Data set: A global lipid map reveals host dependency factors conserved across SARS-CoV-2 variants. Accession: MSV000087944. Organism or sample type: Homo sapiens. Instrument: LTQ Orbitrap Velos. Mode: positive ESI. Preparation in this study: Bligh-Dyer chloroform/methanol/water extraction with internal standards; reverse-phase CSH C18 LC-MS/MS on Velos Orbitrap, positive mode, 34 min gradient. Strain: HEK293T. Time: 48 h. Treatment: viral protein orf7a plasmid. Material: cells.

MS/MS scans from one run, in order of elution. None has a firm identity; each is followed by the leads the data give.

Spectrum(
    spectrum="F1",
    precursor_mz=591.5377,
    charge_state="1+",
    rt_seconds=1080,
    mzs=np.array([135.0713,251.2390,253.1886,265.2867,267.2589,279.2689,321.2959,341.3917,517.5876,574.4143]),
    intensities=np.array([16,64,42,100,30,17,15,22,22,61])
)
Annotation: Tentative composition C38H71O4+. Much of the strong signal is not assigned to this ion.

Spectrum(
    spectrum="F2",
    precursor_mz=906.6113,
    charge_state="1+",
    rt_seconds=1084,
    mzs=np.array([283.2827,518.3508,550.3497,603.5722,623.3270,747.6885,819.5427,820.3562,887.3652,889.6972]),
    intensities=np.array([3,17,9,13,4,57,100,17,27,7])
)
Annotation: Tentative composition C47H89NO13P+.

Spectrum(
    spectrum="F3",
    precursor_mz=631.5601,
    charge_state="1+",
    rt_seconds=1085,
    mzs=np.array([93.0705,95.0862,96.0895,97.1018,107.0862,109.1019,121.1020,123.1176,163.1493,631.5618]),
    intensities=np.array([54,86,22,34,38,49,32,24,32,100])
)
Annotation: Fragments with one fitting formula: 109.1019 C8H13+, 95.0862 C7H11+, 93.0705 C7H9+. Formula candidates: C43H71N2O+ 0.09. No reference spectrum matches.

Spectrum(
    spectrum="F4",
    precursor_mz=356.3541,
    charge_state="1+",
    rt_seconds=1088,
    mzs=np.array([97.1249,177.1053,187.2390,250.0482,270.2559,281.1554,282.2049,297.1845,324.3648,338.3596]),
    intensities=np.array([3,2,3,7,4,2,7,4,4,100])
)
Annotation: Ion formula C22H46NO2+; adduct and structure open. Much of the strong signal is not assigned to this ion.

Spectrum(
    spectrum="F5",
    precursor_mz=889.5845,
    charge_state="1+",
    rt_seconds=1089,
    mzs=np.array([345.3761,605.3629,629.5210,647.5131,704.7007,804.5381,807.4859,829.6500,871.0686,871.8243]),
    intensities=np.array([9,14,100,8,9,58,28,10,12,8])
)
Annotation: Tentative composition C47H86O13P+. This scan alone may not settle the call.

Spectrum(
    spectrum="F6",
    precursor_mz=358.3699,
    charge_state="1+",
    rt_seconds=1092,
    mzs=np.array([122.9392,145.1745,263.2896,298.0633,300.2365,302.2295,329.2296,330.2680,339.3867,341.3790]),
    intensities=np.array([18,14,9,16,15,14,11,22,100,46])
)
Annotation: Tentative composition C22H48NO2+.

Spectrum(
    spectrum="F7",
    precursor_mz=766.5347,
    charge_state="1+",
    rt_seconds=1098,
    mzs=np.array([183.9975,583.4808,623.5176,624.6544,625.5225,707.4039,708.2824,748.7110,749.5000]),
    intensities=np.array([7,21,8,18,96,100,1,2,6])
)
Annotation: Tentative composition C43H75NO8P+. The selected precursor is its M+2 isotope peak.

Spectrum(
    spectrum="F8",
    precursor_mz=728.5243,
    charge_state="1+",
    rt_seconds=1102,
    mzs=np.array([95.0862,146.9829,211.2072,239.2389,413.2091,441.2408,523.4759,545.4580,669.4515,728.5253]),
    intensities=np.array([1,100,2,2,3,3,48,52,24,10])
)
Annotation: Precursor loses C3H9N to 669.4515. Main product ions: 545.4580 C33H62NaO4+, 523.4759 C33H63O4+, 146.9829 C2H5NaO4P+. C38H76NNaO8P+; most likely C38H76NO8P as [M+Na]+. No structure assigned. Class: Glycerophospholipids.

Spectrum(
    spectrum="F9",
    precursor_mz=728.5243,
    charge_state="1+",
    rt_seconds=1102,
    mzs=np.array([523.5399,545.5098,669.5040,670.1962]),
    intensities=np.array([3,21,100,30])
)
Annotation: Ion formula C38H76NNaO8P+; adduct and structure open. This scan alone may not settle the call.

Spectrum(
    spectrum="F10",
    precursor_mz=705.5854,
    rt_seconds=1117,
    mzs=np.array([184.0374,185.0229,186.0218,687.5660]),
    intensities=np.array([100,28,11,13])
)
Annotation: Tentative composition C47H77O4+. This scan alone may not settle the call. Much of the strong signal is not assigned to this ion.

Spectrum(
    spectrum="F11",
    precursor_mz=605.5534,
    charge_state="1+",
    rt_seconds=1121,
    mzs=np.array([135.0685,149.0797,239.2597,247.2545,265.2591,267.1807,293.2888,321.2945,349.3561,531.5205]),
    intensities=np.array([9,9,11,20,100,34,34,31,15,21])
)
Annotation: Tentative composition C39H73O4+. Much of the strong signal is not assigned to this ion.

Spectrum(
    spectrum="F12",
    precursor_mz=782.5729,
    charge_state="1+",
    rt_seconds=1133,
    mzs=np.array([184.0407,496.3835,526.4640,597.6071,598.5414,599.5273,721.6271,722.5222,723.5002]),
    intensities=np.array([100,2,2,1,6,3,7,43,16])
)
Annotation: Precursor loses C3H9N to 723.5002. Main product ions: 723.5002 C41H72O8P+, 184.0407 C11H6NO2+. A weak lead: PC 36:4, C44H80NO8P, [M+H]+.

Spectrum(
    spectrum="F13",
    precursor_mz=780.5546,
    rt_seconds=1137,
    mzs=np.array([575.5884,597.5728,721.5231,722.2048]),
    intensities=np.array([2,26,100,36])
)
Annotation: C42H80NNaO8P+; most likely C42H80NO8P as [M+Na]+. No structure assigned. This scan alone may not settle the call.

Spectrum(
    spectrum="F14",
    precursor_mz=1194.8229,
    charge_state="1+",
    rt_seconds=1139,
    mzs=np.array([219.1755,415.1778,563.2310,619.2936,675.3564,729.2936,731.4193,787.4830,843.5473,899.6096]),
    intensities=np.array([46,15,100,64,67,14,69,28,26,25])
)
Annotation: Assigned ions: 731.4193 C44H59O9+, 675.3564 C40H51O9+, 219.1755 C15H23O+. Tentative composition C73H112NO12+.

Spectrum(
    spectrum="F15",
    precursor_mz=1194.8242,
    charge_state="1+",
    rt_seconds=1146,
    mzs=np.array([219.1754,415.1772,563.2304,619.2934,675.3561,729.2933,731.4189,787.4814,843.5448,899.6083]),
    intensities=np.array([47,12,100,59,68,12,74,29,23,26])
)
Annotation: Fragment formulas: 731.4189 C44H59O9+, 675.3561 C40H51O9+, 219.1754 C15H23O+. Tentative composition C73H112NO12+.

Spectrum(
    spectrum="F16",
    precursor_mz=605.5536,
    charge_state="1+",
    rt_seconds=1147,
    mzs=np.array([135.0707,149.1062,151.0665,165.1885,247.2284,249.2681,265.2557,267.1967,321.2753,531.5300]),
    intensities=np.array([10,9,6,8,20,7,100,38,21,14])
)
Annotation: Fragments: 267.1967 C16H27O3+, 247.2284 C14H31O3+. Tentative composition C39H73O4+. Much of the strong signal is not assigned to this ion.

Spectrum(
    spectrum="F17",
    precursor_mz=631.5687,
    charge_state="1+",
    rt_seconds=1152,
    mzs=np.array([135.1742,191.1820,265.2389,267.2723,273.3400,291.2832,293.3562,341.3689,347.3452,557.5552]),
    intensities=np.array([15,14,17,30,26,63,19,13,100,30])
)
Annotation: Tentative composition C41H75O4+. This scan alone may not settle the call. Much of the strong signal is not assigned to this ion.

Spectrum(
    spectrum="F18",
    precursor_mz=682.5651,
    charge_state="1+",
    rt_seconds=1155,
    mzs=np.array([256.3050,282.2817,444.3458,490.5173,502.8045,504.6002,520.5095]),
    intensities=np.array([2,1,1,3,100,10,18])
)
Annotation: Ion formula C40H76NO7+; adduct and structure open. This scan alone may not settle the call. Much of the strong signal is not assigned to this ion.

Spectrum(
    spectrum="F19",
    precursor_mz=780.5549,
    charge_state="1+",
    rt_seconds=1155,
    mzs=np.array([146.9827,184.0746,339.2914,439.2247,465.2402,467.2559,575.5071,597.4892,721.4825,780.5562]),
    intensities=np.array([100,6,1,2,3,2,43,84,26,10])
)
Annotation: Precursor loses C3H9N to 721.4825. Assigned ions: 721.4825 C39H71NaO8P+, 575.5071 C37H67O4+, 146.9827 C2H5NaO4P+. C42H80NNaO8P+; most likely C42H80NO8P as [M+Na]+. No structure assigned. Class: Glycerophospholipids.

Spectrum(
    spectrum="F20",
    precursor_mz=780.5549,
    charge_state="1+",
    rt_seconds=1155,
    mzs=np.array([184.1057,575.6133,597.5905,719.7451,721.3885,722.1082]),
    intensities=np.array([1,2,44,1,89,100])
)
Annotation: Ion formula C42H80NNaO8P+; adduct and structure open. This scan alone may not settle the call. Much of the strong signal is not assigned to this ion.

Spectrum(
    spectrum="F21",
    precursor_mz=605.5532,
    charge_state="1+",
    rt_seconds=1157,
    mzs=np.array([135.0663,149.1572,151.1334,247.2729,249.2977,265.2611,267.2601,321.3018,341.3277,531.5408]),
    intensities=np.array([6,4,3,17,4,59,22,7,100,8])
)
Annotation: Ion formula C39H73O4+; adduct and structure open. This scan alone may not settle the call. Much of the strong signal is not assigned to this ion.

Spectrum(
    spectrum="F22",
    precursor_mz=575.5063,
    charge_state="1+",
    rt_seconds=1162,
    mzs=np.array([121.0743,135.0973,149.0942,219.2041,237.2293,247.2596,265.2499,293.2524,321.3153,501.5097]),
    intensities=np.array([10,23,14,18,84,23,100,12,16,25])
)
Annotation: Tentative composition C37H67O4+. This scan alone may not settle the call. Much of the strong signal is not assigned to this ion.

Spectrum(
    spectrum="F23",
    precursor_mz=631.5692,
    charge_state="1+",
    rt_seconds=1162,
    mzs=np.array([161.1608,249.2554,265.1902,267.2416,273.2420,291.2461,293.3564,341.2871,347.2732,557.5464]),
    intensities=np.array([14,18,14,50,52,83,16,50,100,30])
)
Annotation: Tentative composition C41H75O4+. This scan alone may not settle the call.

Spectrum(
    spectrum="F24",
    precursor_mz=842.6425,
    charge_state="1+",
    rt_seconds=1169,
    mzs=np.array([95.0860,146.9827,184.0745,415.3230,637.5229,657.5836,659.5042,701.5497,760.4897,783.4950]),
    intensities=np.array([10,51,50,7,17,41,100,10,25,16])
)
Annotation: Fragments with one fitting formula: 95.0860 C7H11+. No formula scored well. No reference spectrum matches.

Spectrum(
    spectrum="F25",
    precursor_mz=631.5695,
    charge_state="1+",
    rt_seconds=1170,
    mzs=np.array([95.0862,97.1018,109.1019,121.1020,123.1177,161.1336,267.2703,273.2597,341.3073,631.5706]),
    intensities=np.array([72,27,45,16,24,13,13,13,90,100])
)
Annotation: Fragment formulas: 341.3073 C21H41O3+, 109.1019 C8H13+, 95.0862 C7H11+. C41H75O4+; most likely C41H76O5 as [M+H-H2O]+. No structure assigned. Class: Glycerolipids.

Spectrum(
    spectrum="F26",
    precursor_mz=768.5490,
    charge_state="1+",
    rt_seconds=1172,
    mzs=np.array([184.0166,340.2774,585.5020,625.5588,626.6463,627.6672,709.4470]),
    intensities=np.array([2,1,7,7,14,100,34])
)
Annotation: Ion formula C43H77NO8P+; adduct and structure open. The selected precursor is its M+2 isotope peak.

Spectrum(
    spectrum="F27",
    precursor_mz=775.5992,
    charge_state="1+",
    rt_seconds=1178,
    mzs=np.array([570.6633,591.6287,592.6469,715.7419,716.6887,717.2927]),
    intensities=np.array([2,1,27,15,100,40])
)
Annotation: Tentative composition C42H84N2O8P+. Much of the strong signal is not assigned to this ion.

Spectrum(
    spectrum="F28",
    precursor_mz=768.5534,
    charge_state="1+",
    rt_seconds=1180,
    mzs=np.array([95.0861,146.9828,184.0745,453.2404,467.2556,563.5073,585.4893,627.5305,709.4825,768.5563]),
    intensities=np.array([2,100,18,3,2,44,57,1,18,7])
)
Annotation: Peaks explained: 709.4825 C38H71NaO8P+, 585.4893 C36H66NaO4+, 563.5073 C36H67O4+, 146.9828 C2H5NaO4P+. C41H80NNaO8P+; most likely C41H80NO8P as [M+Na]+. No structure assigned. Class: Glycerophospholipids.

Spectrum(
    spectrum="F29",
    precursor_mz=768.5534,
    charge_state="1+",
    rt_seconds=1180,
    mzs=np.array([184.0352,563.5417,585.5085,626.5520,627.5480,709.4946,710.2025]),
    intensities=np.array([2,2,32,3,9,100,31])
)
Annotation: Tentative composition C41H80NNaO8P+. This scan alone may not settle the call. Much of the strong signal is not assigned to this ion.

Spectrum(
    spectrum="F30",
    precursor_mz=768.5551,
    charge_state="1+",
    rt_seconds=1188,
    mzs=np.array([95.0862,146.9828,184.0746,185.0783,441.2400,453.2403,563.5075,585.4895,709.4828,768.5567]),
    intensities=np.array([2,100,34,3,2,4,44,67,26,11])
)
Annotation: Precursor loses C3H9N to 709.4828. Main product ions: 563.5075 C36H67O4+, 146.9828 C2H5NaO4P+. C41H80NNaO8P+; most likely C41H80NO8P as [M+Na]+. No structure assigned. Class: Glycerophospholipids.

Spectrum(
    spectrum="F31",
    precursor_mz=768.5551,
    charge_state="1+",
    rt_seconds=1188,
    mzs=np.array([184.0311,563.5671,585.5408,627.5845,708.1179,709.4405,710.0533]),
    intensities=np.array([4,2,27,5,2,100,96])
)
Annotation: Tentative composition C41H80NNaO8P+. This scan alone may not settle the call. Much of the strong signal is not assigned to this ion.

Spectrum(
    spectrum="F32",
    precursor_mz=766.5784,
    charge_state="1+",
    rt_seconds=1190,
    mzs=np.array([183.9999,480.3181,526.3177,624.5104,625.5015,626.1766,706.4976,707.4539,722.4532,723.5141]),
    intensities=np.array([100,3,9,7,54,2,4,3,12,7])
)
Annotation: Tentative composition C44H81NO7P+. This scan alone may not settle the call.

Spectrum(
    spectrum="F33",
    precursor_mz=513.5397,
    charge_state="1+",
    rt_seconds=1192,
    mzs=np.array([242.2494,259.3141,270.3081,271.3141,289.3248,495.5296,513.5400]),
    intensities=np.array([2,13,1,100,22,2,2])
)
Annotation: Reads as inorganic or metal-containing ion. This scan alone may not settle the call.

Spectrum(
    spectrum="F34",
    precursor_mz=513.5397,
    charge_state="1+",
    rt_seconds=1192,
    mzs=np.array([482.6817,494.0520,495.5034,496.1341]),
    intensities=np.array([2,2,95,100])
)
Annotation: Reads as inorganic or metal-containing ion. This scan alone may not settle the call.
